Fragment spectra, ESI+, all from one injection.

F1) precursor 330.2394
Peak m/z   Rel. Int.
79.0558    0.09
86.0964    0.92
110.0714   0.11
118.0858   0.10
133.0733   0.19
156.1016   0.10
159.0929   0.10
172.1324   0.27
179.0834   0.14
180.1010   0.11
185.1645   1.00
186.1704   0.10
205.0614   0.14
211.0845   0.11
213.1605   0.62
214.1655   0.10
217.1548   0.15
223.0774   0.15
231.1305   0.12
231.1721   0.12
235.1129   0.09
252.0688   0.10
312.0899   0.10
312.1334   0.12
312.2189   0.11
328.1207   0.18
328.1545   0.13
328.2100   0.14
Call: C16H32N3O4+; most likely C16H31N3O4 as [M+H]+. No structure assigned. A better scan would help confirm this. (p = 0.74). RT = 143 s.
Ranked candidates for C16H31N3O4 [M+H]+: Ile-Val-Val, CCC(C)C(N)C(=O)NC(C(=O)NC(C(=O)O)C(C)C)C(C)C 18% | Leu-Val-Val, CC(C)CC(N)C(=O)NC(C(=O)NC(C(=O)O)C(C)C)C(C)C 7% | Val-Ile-Val, CCC(C)C(NC(=O)C(N)C(C)C)C(=O)NC(C(=O)O)C(C)C 5% | not listed 70%

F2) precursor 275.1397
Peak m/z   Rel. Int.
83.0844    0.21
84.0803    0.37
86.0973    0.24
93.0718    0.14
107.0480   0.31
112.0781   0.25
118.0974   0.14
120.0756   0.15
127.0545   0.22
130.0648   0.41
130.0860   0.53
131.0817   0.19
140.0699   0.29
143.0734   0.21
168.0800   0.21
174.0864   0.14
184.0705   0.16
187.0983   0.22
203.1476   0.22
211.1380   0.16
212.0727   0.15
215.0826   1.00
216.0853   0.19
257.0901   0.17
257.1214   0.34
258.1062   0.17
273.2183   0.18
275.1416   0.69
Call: Low-mass fragments fit 140.0699 C7H10NO2+, 130.0860 C6H12NO2+, 130.0648 C9H8N+, 127.0545 C10H7+, 84.0803 C5H10N+. Often a marker: 130.0648 (indole methylene), 84.0803 (lysine or pipecolate immonium); isomers are possible. RT = 143 s

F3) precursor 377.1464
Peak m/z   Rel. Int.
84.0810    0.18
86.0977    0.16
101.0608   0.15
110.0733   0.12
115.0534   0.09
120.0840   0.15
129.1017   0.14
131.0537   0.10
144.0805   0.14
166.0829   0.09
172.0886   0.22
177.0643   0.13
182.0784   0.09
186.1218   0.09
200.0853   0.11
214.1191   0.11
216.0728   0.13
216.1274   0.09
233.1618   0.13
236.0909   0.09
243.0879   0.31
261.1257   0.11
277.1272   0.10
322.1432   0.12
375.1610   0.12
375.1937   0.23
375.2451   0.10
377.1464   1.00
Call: The ion is C17H21N4O6+. A better scan would help confirm this. RT = 144 s

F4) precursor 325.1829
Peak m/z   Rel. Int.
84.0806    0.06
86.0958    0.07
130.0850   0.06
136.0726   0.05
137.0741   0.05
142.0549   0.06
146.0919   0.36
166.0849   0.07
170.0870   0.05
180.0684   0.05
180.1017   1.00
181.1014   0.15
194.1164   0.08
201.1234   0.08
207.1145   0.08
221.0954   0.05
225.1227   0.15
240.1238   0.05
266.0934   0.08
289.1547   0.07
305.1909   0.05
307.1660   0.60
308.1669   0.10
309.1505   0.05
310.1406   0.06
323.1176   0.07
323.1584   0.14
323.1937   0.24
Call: Low-mass fragments fit 146.0919 C5H12N3O2+, 86.0958 C5H12N+, 84.0806 C5H10N+. RT = 144 s

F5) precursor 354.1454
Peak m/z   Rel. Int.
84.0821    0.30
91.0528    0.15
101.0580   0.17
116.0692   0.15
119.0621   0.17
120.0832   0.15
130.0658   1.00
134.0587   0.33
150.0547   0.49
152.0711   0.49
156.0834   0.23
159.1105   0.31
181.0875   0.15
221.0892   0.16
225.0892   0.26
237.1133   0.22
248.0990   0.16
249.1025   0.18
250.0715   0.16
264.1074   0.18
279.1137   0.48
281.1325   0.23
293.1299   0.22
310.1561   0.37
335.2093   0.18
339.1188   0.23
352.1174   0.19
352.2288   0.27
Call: Best ion formula, uncertain: C19H20N3O4+. A better scan would help confirm this. RT = 144 s

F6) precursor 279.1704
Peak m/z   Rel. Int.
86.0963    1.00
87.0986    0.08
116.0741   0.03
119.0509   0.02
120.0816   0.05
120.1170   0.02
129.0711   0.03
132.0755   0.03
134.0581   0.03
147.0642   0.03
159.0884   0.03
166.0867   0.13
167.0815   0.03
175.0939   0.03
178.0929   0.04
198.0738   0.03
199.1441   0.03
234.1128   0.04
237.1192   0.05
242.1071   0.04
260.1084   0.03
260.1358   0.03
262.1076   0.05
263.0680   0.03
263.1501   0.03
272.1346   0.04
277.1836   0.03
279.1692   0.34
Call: C15H23N2O3+; most likely C15H22N2O3 as [M+H]+. No structure assigned. (p = 0.89). RT = 145 s.
Ranked candidates for C15H22N2O3 [M+H]+: H-Leu-Phe-OH, CC(C)CC(N)C(=O)NC(Cc1ccccc1)C(=O)O 7% | H-Ile-Phe, CCC(C)C(N)C(=O)NC(Cc1ccccc1)C(=O)O 5% | not listed 88%

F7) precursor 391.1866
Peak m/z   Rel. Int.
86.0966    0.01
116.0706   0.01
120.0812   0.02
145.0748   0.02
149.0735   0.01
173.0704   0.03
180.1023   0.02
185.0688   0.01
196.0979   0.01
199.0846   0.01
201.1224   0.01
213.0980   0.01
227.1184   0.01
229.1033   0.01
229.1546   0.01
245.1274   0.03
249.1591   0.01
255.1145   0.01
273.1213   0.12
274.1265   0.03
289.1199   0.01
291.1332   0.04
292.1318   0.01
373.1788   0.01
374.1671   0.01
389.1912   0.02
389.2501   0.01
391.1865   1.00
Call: Low-mass fragments fit 116.0706 C5H10NO2+, 86.0966 C5H12N+. RT = 146 s

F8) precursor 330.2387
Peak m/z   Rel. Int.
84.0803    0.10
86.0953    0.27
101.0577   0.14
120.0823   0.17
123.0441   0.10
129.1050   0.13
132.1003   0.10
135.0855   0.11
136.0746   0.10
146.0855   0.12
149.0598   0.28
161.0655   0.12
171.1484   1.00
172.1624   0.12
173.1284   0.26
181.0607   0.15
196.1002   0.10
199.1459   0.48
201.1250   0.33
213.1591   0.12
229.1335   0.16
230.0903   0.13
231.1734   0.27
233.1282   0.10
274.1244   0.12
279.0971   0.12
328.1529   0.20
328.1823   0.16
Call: Best ion formula, uncertain: C16H32N3O4+. A better scan would help confirm this. RT = 146 s

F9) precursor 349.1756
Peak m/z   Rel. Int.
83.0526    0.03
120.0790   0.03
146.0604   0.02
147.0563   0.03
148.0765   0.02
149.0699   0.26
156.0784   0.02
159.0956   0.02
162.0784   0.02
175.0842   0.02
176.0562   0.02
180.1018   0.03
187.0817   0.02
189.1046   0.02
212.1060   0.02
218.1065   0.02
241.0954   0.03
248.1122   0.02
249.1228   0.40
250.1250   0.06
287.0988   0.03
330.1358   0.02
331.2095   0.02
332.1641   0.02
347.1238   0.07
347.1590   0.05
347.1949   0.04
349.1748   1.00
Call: Candidate ion formulas, none certain: C18H25N2O5+ (score 0.12, explains 43%). RT = 147 s

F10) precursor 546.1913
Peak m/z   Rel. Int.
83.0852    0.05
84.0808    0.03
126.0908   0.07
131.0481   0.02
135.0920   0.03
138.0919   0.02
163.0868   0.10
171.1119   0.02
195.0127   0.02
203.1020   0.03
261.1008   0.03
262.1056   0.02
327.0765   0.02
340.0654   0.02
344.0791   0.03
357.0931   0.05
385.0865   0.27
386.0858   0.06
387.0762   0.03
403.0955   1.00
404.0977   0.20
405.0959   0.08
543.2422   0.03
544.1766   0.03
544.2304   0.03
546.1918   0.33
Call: Low-mass fragments fit 126.0908 C7H12NO+, 83.0852 C6H11+. RT = 148 s

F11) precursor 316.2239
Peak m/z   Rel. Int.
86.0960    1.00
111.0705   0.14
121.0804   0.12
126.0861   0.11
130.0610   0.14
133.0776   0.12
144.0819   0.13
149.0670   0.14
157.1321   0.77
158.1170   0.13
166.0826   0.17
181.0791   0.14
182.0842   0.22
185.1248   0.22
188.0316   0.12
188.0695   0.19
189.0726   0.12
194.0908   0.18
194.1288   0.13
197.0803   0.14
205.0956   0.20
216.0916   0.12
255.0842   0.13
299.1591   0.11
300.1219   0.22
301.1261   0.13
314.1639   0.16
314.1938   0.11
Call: Best ion formula, uncertain: C15H30N3O4+. A better scan would help confirm this. Some main peaks are unassigned, so the spectrum may be mixed. RT = 148 s

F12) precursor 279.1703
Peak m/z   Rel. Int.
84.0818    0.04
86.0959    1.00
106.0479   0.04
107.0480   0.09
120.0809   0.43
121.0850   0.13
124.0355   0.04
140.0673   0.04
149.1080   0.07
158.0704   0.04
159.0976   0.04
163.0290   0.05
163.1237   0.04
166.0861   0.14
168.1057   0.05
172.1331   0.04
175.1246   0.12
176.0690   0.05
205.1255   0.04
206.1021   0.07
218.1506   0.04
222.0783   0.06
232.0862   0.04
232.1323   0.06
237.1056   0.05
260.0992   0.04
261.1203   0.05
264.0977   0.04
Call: Tentatively H-Ile-Phe, CCC(C)C(N)C(=O)NC(Cc1ccccc1)C(=O)O or a related isomer (C15H22N2O3, [M+H]+). Likely class: Carboxylic acids and derivatives. (p = 0.58). RT = 149 s.
Ranked candidates for C15H22N2O3 [M+H]+: H-Ile-Phe, CCC(C)C(N)C(=O)NC(Cc1ccccc1)C(=O)O 14% | H-Leu-Phe-OH, CC(C)CC(N)C(=O)NC(Cc1ccccc1)C(=O)O 13% | not listed 73%

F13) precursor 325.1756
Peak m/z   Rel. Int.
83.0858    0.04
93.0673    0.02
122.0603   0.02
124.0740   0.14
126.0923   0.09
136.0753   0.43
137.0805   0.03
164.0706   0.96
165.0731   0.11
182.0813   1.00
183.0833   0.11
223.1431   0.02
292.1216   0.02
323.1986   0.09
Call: C16H25N2O5+; most likely C16H24N2O5 as [M+H]+. No structure assigned. A better scan would help confirm this. (p = 0.73). RT = 151 s

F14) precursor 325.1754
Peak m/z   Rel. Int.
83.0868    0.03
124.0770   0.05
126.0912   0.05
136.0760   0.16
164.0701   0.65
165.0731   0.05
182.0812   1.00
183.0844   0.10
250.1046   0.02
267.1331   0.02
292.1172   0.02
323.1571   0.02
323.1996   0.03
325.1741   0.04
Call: C16H25N2O5+; most likely C16H24N2O5 as [M+H]+. No structure assigned. A better scan would help confirm this. (p = 0.73). RT = 152 s

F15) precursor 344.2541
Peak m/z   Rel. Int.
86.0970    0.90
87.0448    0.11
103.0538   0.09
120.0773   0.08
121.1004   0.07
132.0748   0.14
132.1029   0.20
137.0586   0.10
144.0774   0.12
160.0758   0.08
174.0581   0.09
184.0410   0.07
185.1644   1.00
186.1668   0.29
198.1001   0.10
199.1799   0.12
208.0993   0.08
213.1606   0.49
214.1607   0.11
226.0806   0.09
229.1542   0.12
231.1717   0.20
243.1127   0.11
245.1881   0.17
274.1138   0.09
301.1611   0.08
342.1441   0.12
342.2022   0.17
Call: Best ion formula, uncertain: C17H34N3O4+. A better scan would help confirm this. (p = 0.88). RT = 152 s.
Ranked candidates for C17H33N3O4 [M+H]+: Val-Ile-Ile, CCC(C)C(NC(=O)C(NC(=O)C(N)C(C)C)C(C)CC)C(=O)O 6% | Leu-Val-Ile, CCC(C)C(NC(=O)C(NC(=O)C(N)CC(C)C)C(C)C)C(=O)O 6% | Ile-Val-Ile, CCC(C)C(N)C(=O)NC(C(=O)NC(C(=O)O)C(C)CC)C(C)C 4% | Val-Ile-Leu, CCC(C)C(NC(=O)C(N)C(C)C)C(=O)NC(CC(C)C)C(=O)O 4% | Ile-Val-Leu, CCC(C)C(N)C(=O)NC(C(=O)NC(CC(C)C)C(=O)O)C(C)C 3% | not listed 77%

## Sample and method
Source: Homo sapiens
Acquired on: maXis
Study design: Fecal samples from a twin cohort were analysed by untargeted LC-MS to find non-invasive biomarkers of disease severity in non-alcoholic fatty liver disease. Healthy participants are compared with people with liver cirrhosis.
Material: feces
Clinical group: liver cirrhosis
Method: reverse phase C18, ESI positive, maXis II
Extract: methanol-water (1:1)
Dataset: twin study
Accession: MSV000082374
